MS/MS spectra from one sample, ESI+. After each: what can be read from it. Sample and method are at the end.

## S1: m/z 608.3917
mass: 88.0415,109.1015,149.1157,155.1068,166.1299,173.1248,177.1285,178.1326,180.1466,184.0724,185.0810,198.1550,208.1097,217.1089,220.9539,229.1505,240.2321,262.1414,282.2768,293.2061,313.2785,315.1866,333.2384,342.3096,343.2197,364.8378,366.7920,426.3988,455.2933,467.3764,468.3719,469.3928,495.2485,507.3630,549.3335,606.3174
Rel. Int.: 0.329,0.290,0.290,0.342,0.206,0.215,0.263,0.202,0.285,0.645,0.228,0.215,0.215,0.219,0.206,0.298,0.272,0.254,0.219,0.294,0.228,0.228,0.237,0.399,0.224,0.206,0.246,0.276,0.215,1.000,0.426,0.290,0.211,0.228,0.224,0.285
ion: -,C8H13+,-,C9H15O2+,-,-,C12H17O+,-,-,C5H15NO4P+,C9H13O4+,-,C8H19NO3P+,C10H17O5+,-,-,C15H30NO+,-,-,-,-,-,-,-,-,-,-,-,-,C28H51O5+,-,C28H53O5+,-,-,-,-
Assignment: Ion formula probably C30H59NO9P+. Estimated probability 0.64. tR 7.8 min.

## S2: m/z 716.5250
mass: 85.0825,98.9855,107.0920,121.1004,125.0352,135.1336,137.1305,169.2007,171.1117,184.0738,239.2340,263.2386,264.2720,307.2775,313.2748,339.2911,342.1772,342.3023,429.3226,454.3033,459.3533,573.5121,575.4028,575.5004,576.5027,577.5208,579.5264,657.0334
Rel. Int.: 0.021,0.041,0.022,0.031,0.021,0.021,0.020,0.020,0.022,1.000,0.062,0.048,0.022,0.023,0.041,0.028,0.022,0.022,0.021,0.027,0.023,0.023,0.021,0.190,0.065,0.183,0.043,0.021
ion: -,H4O4P+,-,-,-,-,-,-,-,C5H15NO4P+,-,C18H31O+,-,-,C19H37O3+,-,-,-,-,-,-,-,-,C37H67O4+,-,C37H69O4+,-,-
Assignment: The ion is C39H75NO8P+. This scan alone may not settle the call. Estimated probability 0.94. tR 9.1 min.

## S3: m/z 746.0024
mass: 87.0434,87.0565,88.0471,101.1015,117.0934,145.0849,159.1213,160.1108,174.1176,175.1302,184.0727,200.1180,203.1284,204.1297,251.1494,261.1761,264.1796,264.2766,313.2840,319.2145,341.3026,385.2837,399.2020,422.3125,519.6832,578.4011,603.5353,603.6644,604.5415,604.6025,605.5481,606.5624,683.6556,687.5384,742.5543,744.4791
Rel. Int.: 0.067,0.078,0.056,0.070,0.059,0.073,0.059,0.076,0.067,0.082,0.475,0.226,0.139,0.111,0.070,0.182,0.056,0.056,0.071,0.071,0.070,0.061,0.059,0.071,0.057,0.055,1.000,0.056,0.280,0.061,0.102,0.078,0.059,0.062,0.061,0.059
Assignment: Low-mass fragments fit 87.0565 C3H7N2O+, 87.0434 C4H7O2+. tR 10.2 min.

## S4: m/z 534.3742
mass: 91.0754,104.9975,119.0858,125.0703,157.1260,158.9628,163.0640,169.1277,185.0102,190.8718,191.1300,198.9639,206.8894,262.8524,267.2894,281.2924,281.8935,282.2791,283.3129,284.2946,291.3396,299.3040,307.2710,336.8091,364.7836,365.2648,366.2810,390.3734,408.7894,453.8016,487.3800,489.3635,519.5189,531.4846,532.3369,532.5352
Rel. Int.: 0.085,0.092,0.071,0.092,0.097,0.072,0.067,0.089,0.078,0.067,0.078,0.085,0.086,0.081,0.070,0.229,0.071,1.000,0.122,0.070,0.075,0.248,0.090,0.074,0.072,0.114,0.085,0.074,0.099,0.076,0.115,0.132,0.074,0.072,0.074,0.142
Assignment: Low-mass fragments fit 119.0858 C9H11+, 91.0754 C4H11O2+. tR 10.9 min.

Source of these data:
Organism listed for the study: Homo sapiens
Instrument: maXis
Preparation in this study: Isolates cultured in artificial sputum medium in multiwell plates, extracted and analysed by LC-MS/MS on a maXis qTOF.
This injection: material: culture; medium: artificial sputum medium
Study: CF Strains ASM Media
Keywords: Cystic Fibrosis, isolates, pathogen
